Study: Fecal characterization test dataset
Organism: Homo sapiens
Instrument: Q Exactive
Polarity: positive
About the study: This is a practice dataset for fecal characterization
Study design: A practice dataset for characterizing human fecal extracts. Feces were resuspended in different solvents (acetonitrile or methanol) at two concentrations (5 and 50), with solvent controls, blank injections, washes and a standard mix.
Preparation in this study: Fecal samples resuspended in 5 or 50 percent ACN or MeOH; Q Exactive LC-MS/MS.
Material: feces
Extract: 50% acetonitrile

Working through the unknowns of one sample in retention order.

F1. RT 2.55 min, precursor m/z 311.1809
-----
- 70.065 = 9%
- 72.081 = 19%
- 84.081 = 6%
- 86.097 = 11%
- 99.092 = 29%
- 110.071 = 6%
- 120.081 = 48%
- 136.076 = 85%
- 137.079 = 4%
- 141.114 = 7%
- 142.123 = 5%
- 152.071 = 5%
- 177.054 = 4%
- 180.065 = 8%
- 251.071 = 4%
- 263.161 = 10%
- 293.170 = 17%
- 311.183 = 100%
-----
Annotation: Neutral losses: H2O to 293.170. Formula candidates: C12H27N2O7+ (score 0.54, explains 75%). The first would be C12H26N2O7 as [M+H]+. If C12H27N2O7+: assigned ions: 293.170 C12H25N2O6+, 180.065 C9H10NO3+, 152.071 C8H10NO2+, 142.123 C8H16NO+, 136.076 C8H10NO+, 120.081 C8H10N+, 99.092 C5H11N2+, 86.097 C5H12N+, 84.081 C5H10N+, 72.081 C4H10N+, 70.065 C4H8N+.

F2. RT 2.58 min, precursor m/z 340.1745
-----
- 60.081 = 8% "C3H10N+"
- 70.065 = 14% "C4H8N+"
- 72.081 = 9% "C4H10N+"
- 84.081 = 16% "C5H10N+"
- 85.028 = 100% "C4H5O2+"
- 86.096 = 21% "C5H12N+"
- 105.070 = 18% "C8H9+"
- 110.071 = 7%
- 119.049 = 4%
- 120.081 = 9% "C8H10N+"
- 123.055 = 9%
- 133.065 = 31% "C9H9O+"
- 151.075 = 9% "C9H11O2+ loss of C8H15NO4"
- 161.059 = 14% "C10H9O2+ loss of C7H17NO4"
- 177.054 = 6% "C10H9O3+ loss of C7H17NO3"
- 235.097 = 7% "C13H15O4+ loss of C4H11NO2"
- 281.101 = 7% "C14H17O6+ loss of C3H9N"
- 340.176 = 49% "C17H26NO6+ (precursor)"
-----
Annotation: Tentative composition C17H26NO6+. Estimated probability 0.57.

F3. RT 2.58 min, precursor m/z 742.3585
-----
- 70.065 = 55% "C4H8N+"
- 84.081 = 28% "C5H10N+"
- 104.053 = 11% "C4H10NS+"
- 120.081 = 48% "C8H10N+"
- 127.087 = 37% "C6H11N2O+"
- 129.102 = 34% "C6H13N2O+"
- 130.086 = 19% "C6H12NO2+"
- 136.076 = 100% "C8H10NO+"
- 147.113 = 30% "C6H15N2O2+"
- 155.081 = 24% "C7H11N2O2+"
- 226.155 = 20% "C11H20N3O2+"
- 244.166 = 44% "C11H22N3O3+"
- 283.144 = 54%
- 283.176 = 6% "C13H23N4O3+"
- 301.187 = 41% "C13H25N4O4+"
- 311.138 = 13%
- 432.227 = 13%
- 742.357 = 8% "C36H52N7O8S+ (precursor)"
-----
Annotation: Tentative composition C36H52N7O8S+. Estimated probability 0.55.
